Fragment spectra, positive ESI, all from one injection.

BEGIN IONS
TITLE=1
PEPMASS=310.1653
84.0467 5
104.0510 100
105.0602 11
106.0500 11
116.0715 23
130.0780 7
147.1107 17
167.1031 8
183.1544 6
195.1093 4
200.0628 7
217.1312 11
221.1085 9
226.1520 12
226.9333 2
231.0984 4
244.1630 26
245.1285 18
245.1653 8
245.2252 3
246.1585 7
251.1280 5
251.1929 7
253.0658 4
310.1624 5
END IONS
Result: Small ions: 147.1107 C6H15N2O2+, 116.0715 C5H10NO2+. No formula scored well. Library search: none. tR 2.5 min.

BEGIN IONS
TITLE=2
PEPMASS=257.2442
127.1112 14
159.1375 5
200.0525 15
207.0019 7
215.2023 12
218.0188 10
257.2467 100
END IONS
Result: Ion formula probably C16H33O2+. This scan alone may not settle the call. tR 4.8 min.

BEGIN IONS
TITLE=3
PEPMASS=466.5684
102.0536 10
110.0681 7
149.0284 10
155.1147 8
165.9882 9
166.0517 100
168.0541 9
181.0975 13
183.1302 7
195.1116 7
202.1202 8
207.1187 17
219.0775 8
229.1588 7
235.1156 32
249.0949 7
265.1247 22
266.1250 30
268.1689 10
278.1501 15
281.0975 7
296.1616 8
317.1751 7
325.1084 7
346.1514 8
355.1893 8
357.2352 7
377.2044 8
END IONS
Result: Small ions: 102.0536 C4H8NO2+. No formula scored well. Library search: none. tR 2.4 min.

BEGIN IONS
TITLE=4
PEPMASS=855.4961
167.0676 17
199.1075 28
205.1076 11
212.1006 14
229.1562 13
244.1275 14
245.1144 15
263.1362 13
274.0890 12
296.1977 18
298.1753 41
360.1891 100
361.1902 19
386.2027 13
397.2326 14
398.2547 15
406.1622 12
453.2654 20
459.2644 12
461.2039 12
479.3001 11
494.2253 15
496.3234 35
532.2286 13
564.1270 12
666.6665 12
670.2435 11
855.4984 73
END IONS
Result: Ion formula probably C43H67N8O10+. tR 3.5 min.
Chance of each structure for C43H66N8O10 [M+H]+: CC(C)C(NC(=O)C(NC(=O)C1CCCN1C(=O)C(N)C(C)O)C(C)C)C(=O)NC(C(=O)N1CCCC1C(=O)N1CCCC1C(=O)NC(Cc1ccccc1)C(=O)O)C(C)C (18%); something else (82%)
Assigned peaks: 199.1075 C9H15N2O3+; 855.4984 C43H67N8O10+ (precursor)

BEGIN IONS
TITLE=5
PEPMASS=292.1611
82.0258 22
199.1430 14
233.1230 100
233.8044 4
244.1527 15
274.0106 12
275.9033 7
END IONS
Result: No formula scored well. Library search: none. tR 2.5 min.

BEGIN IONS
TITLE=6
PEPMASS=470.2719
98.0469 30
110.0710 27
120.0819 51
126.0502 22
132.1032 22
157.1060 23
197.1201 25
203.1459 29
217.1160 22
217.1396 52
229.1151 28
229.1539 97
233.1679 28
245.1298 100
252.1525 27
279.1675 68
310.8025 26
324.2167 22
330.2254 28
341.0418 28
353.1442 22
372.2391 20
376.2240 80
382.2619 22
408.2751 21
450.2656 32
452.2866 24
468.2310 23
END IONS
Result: Precursor loses HF to 450.2656, C6H10O4 to 324.2167. Small ions: 132.1032 C6H14NO2+. No formula scored well. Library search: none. tR 3.2 min.

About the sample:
Species: Staphylococcus aureus
Instrument: maXis
Sample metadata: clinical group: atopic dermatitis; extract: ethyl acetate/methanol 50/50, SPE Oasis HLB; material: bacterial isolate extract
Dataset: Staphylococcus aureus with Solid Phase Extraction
